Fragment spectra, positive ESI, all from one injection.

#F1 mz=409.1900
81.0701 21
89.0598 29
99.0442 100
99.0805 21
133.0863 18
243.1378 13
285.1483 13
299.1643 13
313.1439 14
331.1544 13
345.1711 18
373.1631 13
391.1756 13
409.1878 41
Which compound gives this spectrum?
Likely calcium adduct ion: CaC17H36NO5Cl+. A better scan would help confirm this. Retention 6.1 min.

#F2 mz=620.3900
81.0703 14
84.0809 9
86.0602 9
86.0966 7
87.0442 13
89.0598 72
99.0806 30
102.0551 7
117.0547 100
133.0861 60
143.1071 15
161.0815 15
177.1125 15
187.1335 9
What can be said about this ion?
Low-mass fragments fit 161.0815 C7H13O4+, 143.1071 C8H15O2+, 133.0861 C6H13O3+, 117.0547 C5H9O3+, 102.0551 C4H8NO2+, 99.0806 C6H11O+, 89.0598 C4H9O2+, 87.0442 C4H7O2+, 86.0966 C5H12N+, 86.0602 C4H8NO+, 84.0809 C5H10N+, 81.0703 C6H9+. Formula candidates: C33H54N3O8+ 0.09. Retention 6.2 min.

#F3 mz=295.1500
101.0597 5 C5H9O2+ (C9H15NaO3 lost)
145.1012 4 C11H13+ (C3H11NaO5 lost)
175.0752 5 C11H11O2+ (C3H13NaO3 lost)
175.1117 5 C12H15O+ (C2H9NaO4 lost)
189.0917 7 C12H13O2+ (C2H11NaO3 lost)
191.1054 6 C10H16NaO2+ (C4H8O3 lost)
203.1070 5 C13H15O2+ (CH9NaO3 lost)
217.1228 6 C14H17O2+ (H7NaO3 lost)
231.1388 5
233.1514 65 C13H22NaO2+ (CH2O3 lost)
249.1465 40 C13H22NaO3+ (CH2O2 lost)
263.1286 4
277.1412 36 C14H22NaO4+ (H2O lost)
295.1517 100 precursor
What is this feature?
Ion formula probably C14H24NaO5+. Retention 6.2 min.

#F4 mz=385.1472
114.1278 2
117.0547 5 C5H9O3+
117.0911 8 C6H13O2+
118.0943 4
127.0370 2 C4H8NaO3+
175.1330 2 C9H19O3+
176.1366 2
195.0630 23 C8H12NaO4+ (C8H14O5 lost)
213.0736 34 C8H14NaO5+ (C8H12O4 lost)
281.0995 29 C12H18NaO6+ (C4H8O3 lost)
299.1099 29 C12H20NaO7+ (C4H6O2 lost)
368.2717 3
385.1471 100 precursor
What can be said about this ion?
[M+Na]+ of C16H26O9; a weak lead is CC(O)CC(=O)OC(C)CC(=O)OC(C)CC(=O)OC(C)CC(=O)O or something close to it. Likely class: Carboxylic acids and derivatives. Retention 6.2 min.
Possible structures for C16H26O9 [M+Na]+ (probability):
  CC(O)CC(=O)OC(C)CC(=O)OC(C)CC(=O)OC(C)CC(=O)O: 40%
  none of these: 60%

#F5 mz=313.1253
127.0367 2 C4H8NaO3+ (C9H14O4 lost)
209.0788 36 C9H14NaO4+ (C4H8O3 lost)
213.0736 21 C8H14NaO5+ (C5H8O2 lost)
313.1257 100 precursor
Annotation?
Tentatively COC(=O)CC(C)OC(=O)CC(C)OC(=O)CC(C)O (C13H22O7, [M+Na]+). Retention 6.2 min.
Possible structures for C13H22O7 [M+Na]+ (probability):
  COC(=O)CC(C)OC(=O)CC(C)OC(=O)CC(C)O: 61%
  none of these: 39%

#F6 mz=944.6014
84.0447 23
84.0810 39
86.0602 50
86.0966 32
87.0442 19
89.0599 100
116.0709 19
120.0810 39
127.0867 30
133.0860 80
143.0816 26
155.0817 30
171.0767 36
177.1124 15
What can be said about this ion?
Low-mass fragments fit 171.0767 C7H11N2O3+, 155.0817 C7H11N2O2+, 143.0816 C6H11N2O2+, 133.0860 C6H13O3+, 127.0867 C6H11N2O+, 120.0810 C8H10N+, 116.0709 C5H10NO2+, 89.0599 C4H9O2+, 87.0442 C4H7O2+, 86.0966 C5H12N+, 86.0602 C4H8NO+, 84.0810 C5H10N+, 84.0447 C4H6NO+. Retention 6.2 min.

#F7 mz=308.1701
87.0442 73 C4H7O2+
101.0598 100 C5H9O2+
105.0546 5 C4H9O3+
119.0704 91 C5H11O3+ (C8H15NO4 lost)
155.0703 43 C8H11O3+ (C5H15NO4 lost)
173.0810 29 C8H13O4+ (C5H13NO3 lost)
187.0966 12 C9H15O4+ (C4H11NO3 lost)
191.0914 6 C8H15O5+ (C5H11NO2 lost)
205.1072 31 C9H17O5+ (C4H9NO2 lost)
What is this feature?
Tentatively COC(=O)CC(C)OC(=O)CC(C)OC(=O)CC(C)O (C13H22O7, [M+NH4]+). Likely class: Carboxylic acids and derivatives. Retention 6.2 min.
Possible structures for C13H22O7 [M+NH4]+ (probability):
  COC(=O)CC(C)OC(=O)CC(C)OC(=O)CC(C)O: 51%
  none of these: 49%

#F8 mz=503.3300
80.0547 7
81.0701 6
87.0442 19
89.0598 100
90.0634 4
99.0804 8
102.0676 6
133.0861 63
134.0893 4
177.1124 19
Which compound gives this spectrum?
Low-mass fragments fit 133.0861 C6H13O3+, 99.0804 C6H11O+, 89.0598 C4H9O2+, 87.0442 C4H7O2+, 81.0701 C6H9+. Retention 6.2 min.

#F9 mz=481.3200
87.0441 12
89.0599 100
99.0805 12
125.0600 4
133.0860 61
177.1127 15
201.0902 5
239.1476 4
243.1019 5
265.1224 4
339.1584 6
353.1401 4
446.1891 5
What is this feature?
Low-mass fragments fit 133.0860 C6H13O3+, 99.0805 C6H11O+, 89.0599 C4H9O2+, 87.0441 C4H7O2+. Retention 6.2 min.

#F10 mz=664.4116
81.0701 11 C6H9+
84.0810 12
86.0602 10
86.0965 12
87.0441 13 C4H7O2+
89.0598 68 C4H9O2+
99.0805 23 C6H11O+
117.0547 100 C5H9O3+
120.0810 7
133.0860 47 C6H13O3+
143.1063 11 C8H15O2+
161.0807 11 C7H13O4+
177.1128 18 C8H17O4+
187.1332 7 C10H19O3+
Best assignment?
Likely formula C29H58O15 ([M+NH4]+, ion C29H62NO15+). Retention 6.3 min.

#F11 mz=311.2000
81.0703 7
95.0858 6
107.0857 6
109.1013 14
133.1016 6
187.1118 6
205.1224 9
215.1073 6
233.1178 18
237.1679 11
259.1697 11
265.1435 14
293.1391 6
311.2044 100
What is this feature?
Low-mass fragments fit 133.1016 C10H13+, 109.1013 C8H13+, 107.0857 C8H11+, 95.0858 C7H11+, 81.0703 C6H9+. Retention 6.3 min.

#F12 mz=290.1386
133.0286 12 C8H5O2+ (C8H15NO2 lost)
135.0442 10 C8H7O2+ (C8H13NO2 lost)
183.1172 12 C14H15+ (C2H5NO4 lost)
191.1431 9 C13H19O+ (C3HNO3 lost)
209.0965 100 C15H13O+ (CH7NO3 lost)
209.1535 12
211.1120 26 C15H15O+ (CH5NO3 lost)
216.1022 7 C13H14NO2+ (C3H6O2 lost)
227.1072 32 C15H15O2+ (CH5NO2 lost)
255.1017 47 C16H15O3+ (H2O + NH3 lost)
255.1592 20
258.1126 20 C15H16NO3+ (CH4O lost)
273.1121 100 C16H17O4+ (NH3 lost)
290.1405 9 precursor
Annotation?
Likely formula C16H16O4 ([M+NH4]+, ion C16H20NO4+). Retention 6.3 min.

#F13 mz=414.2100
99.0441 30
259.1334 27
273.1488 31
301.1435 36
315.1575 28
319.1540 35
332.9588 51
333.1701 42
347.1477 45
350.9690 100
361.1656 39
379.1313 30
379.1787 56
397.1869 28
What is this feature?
Low-mass fragments fit 99.0441 C5H7O2+. Retention 6.3 min.

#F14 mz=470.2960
81.0702 22 C6H9+
87.0443 21 C4H7O2+
89.0599 98 C4H9O2+
99.0442 55 C5H7O2+
99.0805 26 C6H11O+
133.0861 100 C6H13O3+
143.1066 18 C8H15O2+
215.1280 19 C11H19O4+
231.1599 13 C12H23O4+
259.1548 11
303.1807 45
381.2474 7
435.1564 10
453.2684 14
What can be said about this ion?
Likely formula C21H40O10 ([M+NH4]+, ion C21H44NO10+). Retention 6.3 min.

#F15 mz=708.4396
84.0810 16
86.0602 24
86.0966 20
87.0441 18 C4H7O2+
89.0599 80 C4H9O2+
99.0806 24 C6H11O+
117.0548 100 C5H9O3+
120.0809 11
127.0868 13
133.0862 49 C6H13O3+
155.0815 11
161.0813 13 C7H13O4+
171.0772 10
177.1129 16 C8H17O4+
What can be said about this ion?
Ion formula probably C31H66NO16+. Retention 6.3 min.

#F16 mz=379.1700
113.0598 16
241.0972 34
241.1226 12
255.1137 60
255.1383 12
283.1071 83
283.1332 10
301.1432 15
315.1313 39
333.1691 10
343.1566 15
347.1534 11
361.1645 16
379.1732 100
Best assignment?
Low-mass fragments fit 113.0598 C6H9O2+. Retention 6.4 min.

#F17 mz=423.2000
145.1012 43 C11H13+
175.1116 43 C12H15O+
197.1333 64 C15H17+
211.1118 74 C15H15O+
215.1070 41 C14H15O2+
239.1065 70
257.1544 41 C17H21O2+ (C3H11NaO6 lost)
267.1386 68 C18H19O2+ (C2H13NaO6 lost)
281.1172 44 C18H17O3+ (C2H15NaO5 lost)
299.1283 67 C18H19O4+ (C2H13NaO4 lost)
299.1611 57
313.1443 79 C19H21O4+ (CH11NaO4 lost)
327.1590 100 C20H23O4+ (H9NaO4 lost)
405.1935 77
Identity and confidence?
Ion formula probably C20H32NaO8+. Retention 6.4 min.

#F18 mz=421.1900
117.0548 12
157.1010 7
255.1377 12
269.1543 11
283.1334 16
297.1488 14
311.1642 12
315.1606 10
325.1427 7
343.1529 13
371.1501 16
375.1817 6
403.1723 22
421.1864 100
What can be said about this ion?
Low-mass fragments fit 157.1010 C12H13+, 117.0548 C5H9O3+. Retention 6.4 min.

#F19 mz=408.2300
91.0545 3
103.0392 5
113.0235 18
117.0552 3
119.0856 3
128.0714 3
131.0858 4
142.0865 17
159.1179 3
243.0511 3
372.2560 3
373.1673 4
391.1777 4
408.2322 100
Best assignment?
Low-mass fragments fit 142.0865 C7H12NO2+, 131.0858 C10H11+, 119.0856 C9H11+, 117.0552 C5H9O3+, 113.0235 C5H5O3+, 103.0392 C4H7O3+, 91.0545 C7H7+. Formula candidates: C22H35NO4P+ 0.09. Retention 6.4 min.

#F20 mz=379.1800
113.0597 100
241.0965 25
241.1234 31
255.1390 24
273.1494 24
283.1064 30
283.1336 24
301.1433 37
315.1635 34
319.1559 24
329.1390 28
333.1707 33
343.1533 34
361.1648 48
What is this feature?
Losses from the precursor: CH2O2 + H2O to 315.1635. Low-mass fragments fit 113.0597 C6H9O2+. Retention 6.4 min.

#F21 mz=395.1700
119.0855 15 C9H11+
157.1017 15 C12H13+
183.1175 16 C14H15+
211.1120 19 C15H15O+ (C5H12O7 lost)
215.1072 18 C14H15O2+ (C6H12O6 lost)
229.1233 16 C15H17O2+ (C5H10O6 lost)
257.1178 19 C16H17O3+ (C4H10O5 lost)
271.1332 16 C17H19O3+ (C3H8O5 lost)
299.1276 22 C18H19O4+ (C2H8O4 lost)
317.1388 21 C18H21O5+ (C2H6O3 lost)
331.1546 20 C19H23O5+ (CH2O2 + H2O lost)
345.1335 17 C19H21O6+ (CH6O2 lost)
377.1572 24
395.1705 100 precursor
What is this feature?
Ion formula probably C20H27O8+. Retention 6.5 min.

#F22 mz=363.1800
157.1017 15 C12H13+
213.1280 15 C15H17O+ (C5H10O5 lost)
225.1281 17 C16H17O+ (C4H10O5 lost)
229.1232 16 C15H17O2+ (C5H10O4 lost)
239.1069 16
243.1390 16 C16H19O2+ (C4H8O4 lost)
285.1126 19 C17H17O4+ (C3H10O2 lost)
285.1487 20 C18H21O3+ (C2H6O3 lost)
299.1642 28 C19H23O3+ (CH2O2 + H2O lost)
317.1756 21 C19H25O4+ (CH2O2 lost)
331.1545 15 C19H23O5+ (CH4O lost)
345.1703 30 C20H25O5+ (H2O lost)
346.2007 15
363.1803 100 precursor
Annotation?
Likely formula C20H26O6 ([M+H]+, ion C20H27O6+). Retention 6.5 min.

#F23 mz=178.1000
79.0545 4 C6H7+ (C2H10ClNO lost)
81.0701 5 C6H9+ (C2H8ClNO lost)
83.0857 46 C6H11+ (C2H6ClNO lost)
86.0602 10 C4H8NO+ (C4H9Cl lost)
97.1013 66 C7H13+ (CH4ClNO lost)
100.0758 7 C5H10NO+ (C3H7Cl lost)
100.1121 10 C6H14N+ (C2H3ClO lost)
107.0856 10
125.0962 33
142.1228 10 C8H16NO+ (HCl lost)
178.0995 100 precursor
Annotation?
Tentatively 8-chlorooctanamide, NC(=O)CCCCCCCCl (C8H16ClNO, [M+H]+). Likely class: Fatty Acyls. Retention 6.6 min.
Possible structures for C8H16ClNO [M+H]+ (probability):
  8-chlorooctanamide, NC(=O)CCCCCCCCl: 64%
  none of these: 36%

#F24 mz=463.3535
93.0699 11 C7H9+
107.0860 11 C8H11+
119.0854 12 C9H11+
133.1013 12 C10H13+
157.1009 9 C12H13+
161.0965 11 C11H13O+
210.1487 24 C12H20NO2+
225.1274 9 C16H17O+
339.1628 11
353.1394 10
431.1728 11
431.3264 100 C26H43N2O3+ (CH4O lost)
445.1854 13
463.3521 12 precursor
What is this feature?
Ion formula probably C27H47N2O4+. Retention 6.6 min.

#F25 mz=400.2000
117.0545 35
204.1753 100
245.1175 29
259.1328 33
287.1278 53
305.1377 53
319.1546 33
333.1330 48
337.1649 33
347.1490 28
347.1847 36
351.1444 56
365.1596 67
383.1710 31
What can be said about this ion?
Low-mass fragments fit 117.0545 C5H9O3+. Retention 6.6 min.

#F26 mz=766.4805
84.0810 15
86.0602 15
86.0966 12
87.0442 100 C4H7O2+
89.0599 88 C4H9O2+
99.0441 32 C5H7O2+
99.0806 26 C6H11O+
120.0807 10
131.0705 50 C6H11O3+
133.0861 65 C6H13O3+
155.0815 9
171.0770 10
175.0966 13 C8H15O4+
177.1126 16 C8H17O4+
What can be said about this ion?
Likely formula C34H68O17 ([M+NH4]+, ion C34H72NO17+). Retention 6.6 min.

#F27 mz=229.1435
81.0701 9 C6H9+ (C6H12O4 lost)
95.0855 10 C7H11+ (C5H10O4 lost)
109.0650 10 C7H9O+ (C5H12O3 lost)
109.1013 100 C8H13+ (C4H8O4 lost)
119.0858 19 C9H11+ (C3H10O4 lost)
123.0805 6 C8H11O+ (C4H10O3 lost)
133.1014 7 C10H13+ (C2H8O4 lost)
137.0965 16 C9H13O+ (C3H8O3 lost)
155.1069 12 C9H15O2+ (C3H6O2 lost)
165.0913 9 C10H13O2+ (C2H8O2 lost)
173.1176 29 C9H17O3+ (C3H4O lost)
179.1065 9 C11H15O2+ (CH6O2 lost)
197.1174 6 C11H17O3+ (CH4O lost)
229.1439 38 precursor
Which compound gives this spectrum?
Likely formula C12H20O4 ([M+H]+, ion C12H21O4+). Retention 6.6 min.

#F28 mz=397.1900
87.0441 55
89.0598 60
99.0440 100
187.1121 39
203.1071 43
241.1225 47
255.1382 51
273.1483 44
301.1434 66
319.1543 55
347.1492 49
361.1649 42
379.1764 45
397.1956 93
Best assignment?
Low-mass fragments fit 99.0440 C5H7O2+, 89.0598 C4H9O2+, 87.0441 C4H7O2+. Retention 6.7 min.

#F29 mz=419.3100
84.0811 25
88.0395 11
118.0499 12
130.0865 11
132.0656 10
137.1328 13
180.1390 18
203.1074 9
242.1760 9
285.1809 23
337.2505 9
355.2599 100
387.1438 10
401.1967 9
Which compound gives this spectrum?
Low-mass fragments fit 137.1328 C10H17+, 132.0656 C5H10NO3+, 130.0865 C6H12NO2+, 118.0499 C4H8NO3+, 88.0395 C3H6NO2+, 84.0811 C5H10N+. Retention 6.7 min.

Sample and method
Source given for the study: environmental samples
Acquired on: Q Exactive
Study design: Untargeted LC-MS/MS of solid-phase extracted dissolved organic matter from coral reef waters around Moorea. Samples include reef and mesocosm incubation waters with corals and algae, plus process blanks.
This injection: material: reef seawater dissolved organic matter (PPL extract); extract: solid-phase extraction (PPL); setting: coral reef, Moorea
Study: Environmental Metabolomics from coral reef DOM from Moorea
